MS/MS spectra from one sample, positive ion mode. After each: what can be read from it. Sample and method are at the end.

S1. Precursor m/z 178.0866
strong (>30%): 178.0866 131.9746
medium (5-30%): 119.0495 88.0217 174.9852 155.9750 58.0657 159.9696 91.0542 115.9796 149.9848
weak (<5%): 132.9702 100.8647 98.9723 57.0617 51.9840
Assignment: The ion is C10H12NO2+. Eluted at 17 s.

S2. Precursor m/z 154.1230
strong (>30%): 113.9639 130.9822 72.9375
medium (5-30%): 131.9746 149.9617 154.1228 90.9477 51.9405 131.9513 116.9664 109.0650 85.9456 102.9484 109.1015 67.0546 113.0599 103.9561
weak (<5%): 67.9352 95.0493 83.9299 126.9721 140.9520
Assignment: Reads as inorganic or metal-containing ion. Confidence 0.80. Eluted at 19 s.

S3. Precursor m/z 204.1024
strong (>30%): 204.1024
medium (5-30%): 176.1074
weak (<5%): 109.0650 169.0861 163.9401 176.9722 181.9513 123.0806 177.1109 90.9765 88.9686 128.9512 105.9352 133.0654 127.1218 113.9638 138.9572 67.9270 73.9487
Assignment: Ion formula probably C12H14NO2+. Confidence 0.67. Eluted at 60 s.
Fragment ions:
204.1024 C12H14NO2+ precursor
176.1074 C11H14NO+ (CO lost)
133.0654 C9H9O+ (C3H5NO lost)
123.0806 C8H11O+ (C4H3NO lost)
109.0650 C7H9O+ (C5H5NO lost)

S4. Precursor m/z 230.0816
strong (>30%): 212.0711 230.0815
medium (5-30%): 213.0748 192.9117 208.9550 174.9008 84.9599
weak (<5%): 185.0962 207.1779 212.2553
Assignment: Ion formula probably C13H12NO3+. The call may need more than this one scan. Confidence 0.84. Eluted at 80 s.
Fragment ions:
230.0815 C13H12NO3+ precursor
212.0711 C13H10NO2+ (H2O lost)

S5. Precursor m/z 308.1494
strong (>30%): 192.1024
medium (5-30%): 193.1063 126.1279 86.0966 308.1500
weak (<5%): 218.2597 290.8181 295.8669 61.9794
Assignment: Ion formula probably C16H22NO5+. Confidence 0.74. Eluted at 135 s.
Fragment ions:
308.1500 C16H22NO5+ precursor
192.1024 C11H14NO2+
126.1279 C8H16N+
86.0966 C5H12N+
Possible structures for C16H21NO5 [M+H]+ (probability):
diethyl 2-acetamido-2-benzylpropanedioate, CCOC(=O)C(Cc1ccccc1)(NC(C)=O)C(=O)OCC (0.12)
none of these (0.88)

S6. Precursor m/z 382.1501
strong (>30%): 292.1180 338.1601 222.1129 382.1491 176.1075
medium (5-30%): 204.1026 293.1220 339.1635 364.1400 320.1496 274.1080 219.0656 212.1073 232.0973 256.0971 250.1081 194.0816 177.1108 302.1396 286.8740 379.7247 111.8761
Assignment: C18H24NO8+; most likely C18H23NO8 as [M+H]+. No structure assigned. Confidence 0.85. Eluted at 173 s.
Fragment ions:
382.1491 C18H24NO8+ precursor
364.1400 C18H22NO7+ (H2O lost)
338.1601 C17H24NO6+ (CO2 lost)
320.1496 C17H22NO5+ (CH2O3 lost)
302.1396 C17H20NO4+ (CH4O4 lost)
292.1180 C15H18NO5+ (C3H6O3 lost)
274.1080 C15H16NO4+
256.0971 C15H14NO3+
250.1081 C13H16NO4+
232.0973 C13H14NO3+
222.1129 C12H16NO3+
219.0656 C12H11O4+
212.1073 C14H14NO+
204.1026 C12H14NO2+
194.0816 C10H12NO3+
176.1075 C11H14NO+

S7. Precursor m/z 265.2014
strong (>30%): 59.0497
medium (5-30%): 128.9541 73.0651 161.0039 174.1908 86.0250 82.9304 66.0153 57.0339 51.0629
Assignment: Tentative formulas, best first: C13H29O5+ (score 0.51, explains 44%). The first would be C13H28O5 as [M+H]+. Under C13H29O5+: fragment formulas: 73.0651 C4H9O+, 59.0497 C3H7O+, 57.0339 C3H5O+. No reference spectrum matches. Eluted at 188 s.

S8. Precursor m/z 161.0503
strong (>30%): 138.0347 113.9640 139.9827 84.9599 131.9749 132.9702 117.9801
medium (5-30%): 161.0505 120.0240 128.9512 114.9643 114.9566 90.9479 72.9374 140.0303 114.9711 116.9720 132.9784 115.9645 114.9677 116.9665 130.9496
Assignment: No confident formula. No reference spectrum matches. Eluted at 521 s.

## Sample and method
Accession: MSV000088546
